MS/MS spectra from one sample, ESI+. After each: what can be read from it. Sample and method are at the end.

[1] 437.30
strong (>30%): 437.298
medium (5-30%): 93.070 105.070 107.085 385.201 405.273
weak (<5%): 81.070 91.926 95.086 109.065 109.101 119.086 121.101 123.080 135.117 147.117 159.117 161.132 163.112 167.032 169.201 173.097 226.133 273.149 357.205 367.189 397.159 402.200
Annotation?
Fragments with one fitting formula: 163.112 C11H15O+, 161.132 C12H17+, 159.117 C12H15+, 147.117 C11H15+, 135.117 C10H15+, 121.101 C9H13+, 119.086 C9H11+, 109.101 C8H13+, 107.085 C8H11+, 105.070 C8H9+, 95.086 C7H11+, 93.070 C7H9+, 81.070 C6H9+. No formula scored well. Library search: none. Elutes at 485 s.

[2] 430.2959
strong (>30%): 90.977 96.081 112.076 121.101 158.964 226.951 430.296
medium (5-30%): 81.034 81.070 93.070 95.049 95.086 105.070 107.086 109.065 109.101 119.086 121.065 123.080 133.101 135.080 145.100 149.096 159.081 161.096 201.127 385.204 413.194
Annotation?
Fragments with one fitting formula: 145.100 C11H13+, 133.101 C10H13+, 121.101 C9H13+, 119.086 C9H11+, 109.101 C8H13+, 107.086 C8H11+, 105.070 C8H9+, 96.081 C6H10N+, 95.086 C7H11+, 93.070 C7H9+, 81.070 C6H9+. No formula scored well. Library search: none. Elutes at 486 s.

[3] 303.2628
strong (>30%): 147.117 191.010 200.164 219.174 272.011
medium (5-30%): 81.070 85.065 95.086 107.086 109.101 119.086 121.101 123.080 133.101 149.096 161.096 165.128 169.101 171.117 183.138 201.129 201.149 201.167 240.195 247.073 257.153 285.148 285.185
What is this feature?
Fragments with one fitting formula: 95.086 C7H11+, 85.065 C5H9O+, 81.070 C6H9+. No formula scored well. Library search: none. Elutes at 486 s.

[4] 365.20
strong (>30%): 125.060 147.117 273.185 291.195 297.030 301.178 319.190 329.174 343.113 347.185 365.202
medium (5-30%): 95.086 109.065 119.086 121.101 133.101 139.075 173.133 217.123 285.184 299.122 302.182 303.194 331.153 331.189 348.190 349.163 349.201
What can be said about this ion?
Fragments with one fitting formula: 173.133 C13H17+, 147.117 C11H15+, 133.101 C10H13+, 121.101 C9H13+, 119.086 C9H11+, 95.086 C7H11+. No formula scored well. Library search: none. Elutes at 486 s.

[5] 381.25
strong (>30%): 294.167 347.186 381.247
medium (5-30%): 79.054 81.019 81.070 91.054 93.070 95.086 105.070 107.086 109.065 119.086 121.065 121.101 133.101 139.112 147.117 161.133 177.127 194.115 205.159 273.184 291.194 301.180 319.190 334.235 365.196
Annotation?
Fragments with one fitting formula: 161.133 C12H17+, 147.117 C11H15+, 133.101 C10H13+, 121.101 C9H13+, 119.086 C9H11+, 107.086 C8H11+, 105.070 C8H9+, 95.086 C7H11+, 93.070 C7H9+, 91.054 C7H7+, 81.070 C6H9+, 79.054 C6H7+. No formula scored well. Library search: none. Elutes at 487 s.

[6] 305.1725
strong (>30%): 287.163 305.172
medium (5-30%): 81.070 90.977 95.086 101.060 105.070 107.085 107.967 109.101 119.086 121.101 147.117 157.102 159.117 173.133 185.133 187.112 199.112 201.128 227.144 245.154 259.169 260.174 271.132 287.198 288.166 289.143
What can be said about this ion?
Fragments with one fitting formula: 147.117 C11H15+, 121.101 C9H13+, 119.086 C9H11+, 109.101 C8H13+, 107.085 C8H11+, 105.070 C8H9+, 95.086 C7H11+, 81.070 C6H9+. No formula scored well. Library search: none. Elutes at 487 s.

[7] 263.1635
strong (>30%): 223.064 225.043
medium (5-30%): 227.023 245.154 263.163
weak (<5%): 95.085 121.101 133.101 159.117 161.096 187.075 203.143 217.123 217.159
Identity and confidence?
Likely siloxane background ion. Elutes at 488 s.

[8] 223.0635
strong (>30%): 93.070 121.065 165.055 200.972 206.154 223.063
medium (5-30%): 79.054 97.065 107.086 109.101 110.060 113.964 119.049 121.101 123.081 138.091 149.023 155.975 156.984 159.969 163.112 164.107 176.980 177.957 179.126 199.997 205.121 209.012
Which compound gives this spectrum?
Fragments with one fitting formula: 107.086 C8H11+, 93.070 C7H9+, 79.054 C6H7+. No formula scored well. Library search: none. Elutes at 488 s.

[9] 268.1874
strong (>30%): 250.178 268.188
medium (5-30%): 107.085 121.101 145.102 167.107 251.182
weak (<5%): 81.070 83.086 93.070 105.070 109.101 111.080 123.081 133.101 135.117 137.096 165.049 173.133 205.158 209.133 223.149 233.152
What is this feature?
No formula scored well. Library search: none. Elutes at 488 s.

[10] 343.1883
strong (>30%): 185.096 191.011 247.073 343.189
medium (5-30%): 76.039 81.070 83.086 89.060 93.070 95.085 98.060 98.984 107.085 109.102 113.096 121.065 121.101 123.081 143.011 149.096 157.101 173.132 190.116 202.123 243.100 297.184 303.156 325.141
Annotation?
Fragments with one fitting formula: 173.132 C13H17+, 157.101 C12H13+, 149.096 C10H13O+, 121.101 C9H13+, 109.102 C8H13+, 107.085 C8H11+, 95.085 C7H11+, 93.070 C7H9+, 89.060 C4H9O2+, 83.086 C6H11+, 81.070 C6H9+, 76.039 C2H6NO2+. No formula scored well. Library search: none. Elutes at 489 s.

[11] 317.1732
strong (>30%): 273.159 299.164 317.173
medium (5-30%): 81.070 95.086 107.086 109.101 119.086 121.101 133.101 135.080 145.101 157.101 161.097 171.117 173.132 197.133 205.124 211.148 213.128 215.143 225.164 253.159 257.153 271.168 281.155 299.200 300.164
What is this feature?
Fragments with one fitting formula: 173.132 C13H17+, 171.117 C13H15+, 157.101 C12H13+, 145.101 C11H13+, 133.101 C10H13+, 121.101 C9H13+, 119.086 C9H11+, 109.101 C8H13+, 107.086 C8H11+, 95.086 C7H11+, 81.070 C6H9+. No formula scored well. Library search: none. Elutes at 490 s.

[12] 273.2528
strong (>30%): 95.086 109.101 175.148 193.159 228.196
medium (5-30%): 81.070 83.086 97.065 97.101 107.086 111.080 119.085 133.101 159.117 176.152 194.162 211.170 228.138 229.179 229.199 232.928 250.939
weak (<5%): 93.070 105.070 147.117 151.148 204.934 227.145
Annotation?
Fragments with one fitting formula: 97.101 C7H13+, 83.086 C6H11+. No formula scored well. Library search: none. Elutes at 490 s.

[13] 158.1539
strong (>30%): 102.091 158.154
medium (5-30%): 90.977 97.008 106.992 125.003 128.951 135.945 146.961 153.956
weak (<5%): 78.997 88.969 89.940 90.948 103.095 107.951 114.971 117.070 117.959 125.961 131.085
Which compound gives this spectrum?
No formula scored well. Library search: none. Elutes at 490 s.

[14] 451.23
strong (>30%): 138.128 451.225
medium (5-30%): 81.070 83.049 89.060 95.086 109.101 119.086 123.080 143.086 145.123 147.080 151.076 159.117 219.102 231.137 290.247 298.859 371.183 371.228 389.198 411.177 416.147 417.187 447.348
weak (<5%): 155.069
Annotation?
Fragments with one fitting formula: 159.117 C12H15+, 145.123 C8H17O2+, 143.086 C11H11+, 138.128 C9H16N+, 119.086 C9H11+, 109.101 C8H13+, 95.086 C7H11+, 89.060 C4H9O2+, 81.070 C6H9+. No formula scored well. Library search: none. Elutes at 491 s.

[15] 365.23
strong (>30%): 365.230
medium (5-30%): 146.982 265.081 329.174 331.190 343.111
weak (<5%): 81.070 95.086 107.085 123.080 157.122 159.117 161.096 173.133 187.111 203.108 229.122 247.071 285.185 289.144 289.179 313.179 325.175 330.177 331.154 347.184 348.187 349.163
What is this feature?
Fragments with one fitting formula: 173.133 C13H17+, 159.117 C12H15+, 107.085 C8H11+, 95.086 C7H11+, 81.070 C6H9+. No formula scored well. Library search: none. Elutes at 491 s.

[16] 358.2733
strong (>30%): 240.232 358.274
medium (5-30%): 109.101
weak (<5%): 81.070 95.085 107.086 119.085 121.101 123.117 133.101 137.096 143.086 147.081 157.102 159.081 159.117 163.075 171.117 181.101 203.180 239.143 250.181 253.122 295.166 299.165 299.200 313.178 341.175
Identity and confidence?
Fragments with one fitting formula: 171.117 C13H15+, 159.117 C12H15+, 133.101 C10H13+, 121.101 C9H13+, 109.101 C8H13+, 107.086 C8H11+, 95.085 C7H11+, 81.070 C6H9+. No formula scored well. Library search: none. Elutes at 492 s.

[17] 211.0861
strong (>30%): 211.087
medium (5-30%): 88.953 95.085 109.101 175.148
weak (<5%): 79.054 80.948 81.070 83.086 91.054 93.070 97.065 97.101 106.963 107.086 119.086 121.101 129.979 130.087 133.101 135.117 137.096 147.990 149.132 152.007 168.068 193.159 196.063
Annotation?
Fragments with one fitting formula: 133.101 C10H13+, 130.087 C6H12NO2+, 119.086 C9H11+, 109.101 C8H13+, 107.086 C8H11+, 95.085 C7H11+, 93.070 C7H9+, 91.054 C7H7+, 81.070 C6H9+, 79.054 C6H7+. No formula scored well. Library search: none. Elutes at 494 s.

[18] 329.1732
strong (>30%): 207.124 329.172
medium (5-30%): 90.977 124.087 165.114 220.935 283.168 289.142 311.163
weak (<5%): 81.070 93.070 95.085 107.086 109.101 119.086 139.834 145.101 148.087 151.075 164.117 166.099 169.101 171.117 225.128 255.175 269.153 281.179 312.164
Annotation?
Fragments with one fitting formula: 171.117 C13H15+, 169.101 C13H13+, 145.101 C11H13+, 119.086 C9H11+, 109.101 C8H13+, 107.086 C8H11+, 95.085 C7H11+, 93.070 C7H9+, 81.070 C6H9+. No formula scored well. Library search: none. Elutes at 494 s.

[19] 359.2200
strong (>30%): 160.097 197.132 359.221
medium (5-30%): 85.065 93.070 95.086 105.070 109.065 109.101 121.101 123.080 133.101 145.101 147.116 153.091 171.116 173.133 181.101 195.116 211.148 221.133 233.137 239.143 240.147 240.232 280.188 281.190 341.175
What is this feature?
Fragments with one fitting formula: 173.133 C13H17+, 171.116 C13H15+, 147.116 C11H15+, 145.101 C11H13+, 133.101 C10H13+, 121.101 C9H13+, 109.101 C8H13+, 105.070 C8H9+, 95.086 C7H11+, 93.070 C7H9+. No formula scored well. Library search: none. Elutes at 497 s.

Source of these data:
Source given for the study: environmental samples
MS platform: Q Exactive
Preparation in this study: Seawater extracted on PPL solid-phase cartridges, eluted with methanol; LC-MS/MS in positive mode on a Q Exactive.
Run details: method: positive mode; material: seawater dissolved organic matter; extract: PPL solid-phase extraction
Project: Marine DOM Hawaii K-Bay Survey
Tags: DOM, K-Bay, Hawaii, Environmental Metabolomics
